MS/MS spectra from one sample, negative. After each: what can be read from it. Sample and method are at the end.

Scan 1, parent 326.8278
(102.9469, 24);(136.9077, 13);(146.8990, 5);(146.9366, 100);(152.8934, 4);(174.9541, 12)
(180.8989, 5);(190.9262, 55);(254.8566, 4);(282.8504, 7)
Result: Likely inorganic or metal-containing ion. The spectrum may be mixed. Observed at 21.2 min. Collision energy 25.

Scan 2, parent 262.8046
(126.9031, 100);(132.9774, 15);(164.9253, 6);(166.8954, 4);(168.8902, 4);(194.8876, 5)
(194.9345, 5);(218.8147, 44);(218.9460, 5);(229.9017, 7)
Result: Likely inorganic or metal-containing ion. Observed at 21.2 min. Collision energy 25.

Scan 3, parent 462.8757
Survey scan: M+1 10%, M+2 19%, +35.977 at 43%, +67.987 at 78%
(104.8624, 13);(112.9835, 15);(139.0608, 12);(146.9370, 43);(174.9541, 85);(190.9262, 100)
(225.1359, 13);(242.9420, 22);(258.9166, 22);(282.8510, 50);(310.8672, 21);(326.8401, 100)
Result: Likely inorganic or metal-containing ion. Observed at 21.5 min. Collision energy 25.

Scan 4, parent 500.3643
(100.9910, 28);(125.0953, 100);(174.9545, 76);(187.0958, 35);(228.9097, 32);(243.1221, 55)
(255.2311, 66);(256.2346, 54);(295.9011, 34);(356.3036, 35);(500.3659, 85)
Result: The ion is C28H51O7-. What was isolated is the M+1 isotope of that ion. Observed at 22.4 min. Collision energy 25.

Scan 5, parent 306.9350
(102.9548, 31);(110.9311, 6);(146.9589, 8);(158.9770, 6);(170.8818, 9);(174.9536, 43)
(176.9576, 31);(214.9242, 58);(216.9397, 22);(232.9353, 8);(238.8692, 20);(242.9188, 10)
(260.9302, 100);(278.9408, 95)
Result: Likely inorganic or metal-containing ion. Observed at 22.5 min. Collision energy 25.

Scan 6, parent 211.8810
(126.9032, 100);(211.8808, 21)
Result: Likely inorganic or metal-containing ion. Observed at 23.8 min. Collision energy 25.

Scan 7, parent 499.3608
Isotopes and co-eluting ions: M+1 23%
(125.0955, 86) C8H13O-;(144.8859, 8);(174.9538, 22);(187.0958, 59) C9H15O4-;(231.1762, 9);(243.1221, 43) C12H19O5-
(250.8970, 6);(255.2308, 100) C16H31O2-;(261.1332, 48) C12H21O6-;(261.1602, 7);(294.8871, 49);(304.9116, 22)
(455.3230, 7);(499.3633, 45) precursor
Result: Tentative composition C28H51O7-. Observed at 23.9 min. Collision energy 25.

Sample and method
Source: Mus musculus
MS platform: Thermo Q Exactive Plus Orbitrap
Method: negative mode, reversed phase C18
Genotype: wild type
Material: liver
Treatment: normal diet
Time: 16 weeks
Run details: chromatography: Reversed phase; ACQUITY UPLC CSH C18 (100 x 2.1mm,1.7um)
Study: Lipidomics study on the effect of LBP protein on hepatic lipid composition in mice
